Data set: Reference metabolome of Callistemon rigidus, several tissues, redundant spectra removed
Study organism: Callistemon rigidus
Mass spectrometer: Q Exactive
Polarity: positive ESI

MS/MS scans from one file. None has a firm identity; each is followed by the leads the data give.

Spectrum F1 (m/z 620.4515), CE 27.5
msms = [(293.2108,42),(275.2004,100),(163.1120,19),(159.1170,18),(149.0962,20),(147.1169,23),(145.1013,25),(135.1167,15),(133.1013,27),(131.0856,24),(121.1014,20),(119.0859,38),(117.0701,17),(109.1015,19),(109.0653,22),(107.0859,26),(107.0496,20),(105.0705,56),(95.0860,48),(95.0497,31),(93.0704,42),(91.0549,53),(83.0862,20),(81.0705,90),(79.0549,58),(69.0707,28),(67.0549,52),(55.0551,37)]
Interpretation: Tentative composition C36H62NO7+.
Peak formulas, by exact mass: 55.0551 = C4H7+; 67.0549 = C5H7+; 69.0707 = C5H9+; 79.0549 = C6H7+; 81.0705 = C6H9+; 83.0862 = C6H11+; 91.0549 = C7H7+; 93.0704 = C7H9+; 95.0497 = C6H7O+; 95.0860 = C7H11+; 105.0705 = C8H9+; 107.0496 = C7H7O+; 107.0859 = C8H11+; 109.0653 = C7H9O+; 109.1015 = C8H13+; 117.0701 = C9H9+; 119.0859 = C9H11+; 121.1014 = C9H13+; 131.0856 = C10H11+; 133.1013 = C10H13+; 135.1167 = C10H15+; 145.1013 = C11H13+; 147.1169 = C11H15+; 149.0962 = C10H13O+; 159.1170 = C12H15+; 163.1120 = C11H15O+; 275.2004 = C18H27O2+; 293.2108 = C18H29O3+

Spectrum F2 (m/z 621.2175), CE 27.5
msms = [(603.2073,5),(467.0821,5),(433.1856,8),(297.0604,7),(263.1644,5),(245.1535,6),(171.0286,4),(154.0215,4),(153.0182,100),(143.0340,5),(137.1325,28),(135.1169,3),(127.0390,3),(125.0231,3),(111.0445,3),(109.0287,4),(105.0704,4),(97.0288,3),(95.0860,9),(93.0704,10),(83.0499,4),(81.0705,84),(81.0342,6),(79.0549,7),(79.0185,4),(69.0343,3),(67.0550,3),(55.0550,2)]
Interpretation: C30H37O14+; most likely C30H36O14 as [M+H]+. No structure assigned.
Peak formulas, by exact mass: 79.0185 = C5H3O+; 79.0549 = C6H7+; 81.0342 = C5H5O+; 81.0705 = C6H9+; 93.0704 = C7H9+; 95.0860 = C7H11+; 109.0287 = C6H5O2+; 137.1325 = C10H17+; 143.0340 = C6H7O4+; 153.0182 = C7H5O4+; 245.1535 = C16H21O2+; 263.1644 = C16H23O3+; 297.0604 = C13H13O8+; 433.1856 = C23H29O8+; 467.0821 = C20H19O13+; 603.2073 = C30H35O13+ loss of H2O

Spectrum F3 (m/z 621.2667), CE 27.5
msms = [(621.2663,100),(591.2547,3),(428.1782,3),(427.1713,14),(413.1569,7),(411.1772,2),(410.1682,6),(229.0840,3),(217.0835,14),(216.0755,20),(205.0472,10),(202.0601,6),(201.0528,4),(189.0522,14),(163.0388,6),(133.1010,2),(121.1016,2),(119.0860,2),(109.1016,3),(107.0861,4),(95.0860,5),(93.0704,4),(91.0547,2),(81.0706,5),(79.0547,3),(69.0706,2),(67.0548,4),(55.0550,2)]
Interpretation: Fragments with one fitting formula: 133.1010 C10H13+, 121.1016 C9H13+, 119.0860 C9H11+, 109.1016 C8H13+, 107.0861 C8H11+, 95.0860 C7H11+, 93.0704 C7H9+, 91.0547 C7H7+, 81.0706 C6H9+, 79.0547 C6H7+, 69.0706 C5H9+, 67.0548 C5H7+.

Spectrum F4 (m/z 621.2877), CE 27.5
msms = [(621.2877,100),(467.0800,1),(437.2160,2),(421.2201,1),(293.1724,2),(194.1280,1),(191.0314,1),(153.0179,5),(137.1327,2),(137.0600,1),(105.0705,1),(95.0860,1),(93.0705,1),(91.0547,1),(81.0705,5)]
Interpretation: Ranked ion formulas (unconfirmed): C30H46NaO12+ 0.55. The first would be C30H46O12 as [M+Na]+. Under C30H46NaO12+: fragments: 421.2201 C21H34NaO7+, 293.1724 C15H26NaO4+, 191.0314 C8H8NaO4+, 153.0179 C7H5O4+, 137.1327 C10H17+, 137.0600 C8H9O2+, 105.0705 C8H9+, 95.0860 C7H11+, 93.0705 C7H9+, 91.0547 C7H7+, 81.0705 C6H9+.

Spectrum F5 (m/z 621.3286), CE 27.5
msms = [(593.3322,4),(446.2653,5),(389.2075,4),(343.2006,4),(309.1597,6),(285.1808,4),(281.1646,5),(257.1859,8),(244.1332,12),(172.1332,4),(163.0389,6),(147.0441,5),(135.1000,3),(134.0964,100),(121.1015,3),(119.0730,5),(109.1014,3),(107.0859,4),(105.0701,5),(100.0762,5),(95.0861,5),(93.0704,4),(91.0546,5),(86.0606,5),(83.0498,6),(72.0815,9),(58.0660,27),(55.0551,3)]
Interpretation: Tentative composition C34H45N4O7+.
Peak formulas, by exact mass: 58.0660 = C3H8N+; 72.0815 = C4H10N+; 83.0498 = C5H7O+; 86.0606 = C4H8NO+; 91.0546 = C7H7+; 95.0861 = C7H11+; 100.0762 = C5H10NO+; 105.0701 = C8H9+; 134.0964 = C9H12N+; 147.0441 = C9H7O2+; 163.0389 = C9H7O3+; 172.1332 = C9H18NO2+; 244.1332 = C15H18NO2+; 257.1859 = C13H25N2O3+; 281.1646 = C18H21N2O+; 285.1808 = C14H25N2O4+; 309.1597 = C19H21N2O2+; 446.2653 = C24H36N3O5+; 593.3322 = C33H45N4O6+ loss of CO

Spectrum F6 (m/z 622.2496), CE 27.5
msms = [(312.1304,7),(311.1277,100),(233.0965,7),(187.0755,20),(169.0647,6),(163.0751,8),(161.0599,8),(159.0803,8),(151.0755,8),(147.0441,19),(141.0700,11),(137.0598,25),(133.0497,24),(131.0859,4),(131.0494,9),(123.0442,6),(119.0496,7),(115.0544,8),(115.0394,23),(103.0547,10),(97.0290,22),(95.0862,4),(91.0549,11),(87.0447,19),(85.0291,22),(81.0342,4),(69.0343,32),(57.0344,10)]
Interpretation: C30H40NO13+; most likely C30H36O13 as [M+NH4]+. No structure assigned.
Peak formulas, by exact mass: 57.0344 = C3H5O+; 69.0343 = C4H5O+; 81.0342 = C5H5O+; 85.0291 = C4H5O2+; 87.0447 = C4H7O2+; 91.0549 = C7H7+; 95.0862 = C7H11+; 97.0290 = C5H5O2+; 103.0547 = C8H7+; 115.0394 = C5H7O3+; 115.0544 = C9H7+; 119.0496 = C8H7O+; 123.0442 = C7H7O2+; 131.0494 = C9H7O+; 131.0859 = C10H11+; 133.0497 = C5H9O4+; 137.0598 = C8H9O2+; 141.0700 = C11H9+; 147.0441 = C9H7O2+; 151.0755 = C9H11O2+; 159.0803 = C11H11O+; 161.0599 = C10H9O2+; 163.0751 = C10H11O2+; 169.0647 = C12H9O+; 187.0755 = C12H11O2+; 233.0965 = C17H13O+; 311.1277 = C19H19O4+

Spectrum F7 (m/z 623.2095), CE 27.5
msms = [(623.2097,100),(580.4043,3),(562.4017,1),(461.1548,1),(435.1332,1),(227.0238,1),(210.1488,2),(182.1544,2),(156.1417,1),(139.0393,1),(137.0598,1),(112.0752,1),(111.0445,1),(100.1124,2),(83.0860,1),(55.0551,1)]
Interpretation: Fragments with one fitting formula: 139.0393 C7H7O3+, 111.0445 C6H7O2+, 100.1124 C6H14N+, 83.0860 C6H11+.

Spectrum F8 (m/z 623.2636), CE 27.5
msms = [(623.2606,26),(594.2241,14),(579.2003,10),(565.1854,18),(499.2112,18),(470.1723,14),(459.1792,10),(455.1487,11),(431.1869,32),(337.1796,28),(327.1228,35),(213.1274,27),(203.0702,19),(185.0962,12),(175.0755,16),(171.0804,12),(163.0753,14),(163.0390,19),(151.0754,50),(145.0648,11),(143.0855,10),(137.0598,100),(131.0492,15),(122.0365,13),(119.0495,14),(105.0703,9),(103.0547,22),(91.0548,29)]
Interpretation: Ranked ion formulas (unconfirmed): C38H39O8+ 0.62. The first would be C38H38O8 as [M+H]+. Under C38H39O8+: fragments: 579.2003 C35H31O8+, 565.1854 C34H29O8+, 499.2112 C31H31O6+, 459.1792 C28H27O6+, 455.1487 C28H23O6+, 431.1869 C27H27O5+, 337.1796 C22H25O3+, 327.1228 C19H19O5+, 213.1274 C15H17O+, 203.0702 C12H11O3+, 185.0962 C13H13O+, 175.0755 C11H11O2+, 171.0804 C12H11O+, 163.0753 C10H11O2+, 163.0390 C9H7O3+, 151.0754 C9H11O2+, 145.0648 C10H9O+, 143.0855 C11H11+, 137.0598 C8H9O2+, 131.0492 C9H7O+, 119.0495 C8H7O+, 105.0703 C8H9+, 103.0547 C8H7+, 91.0548 C7H7+.
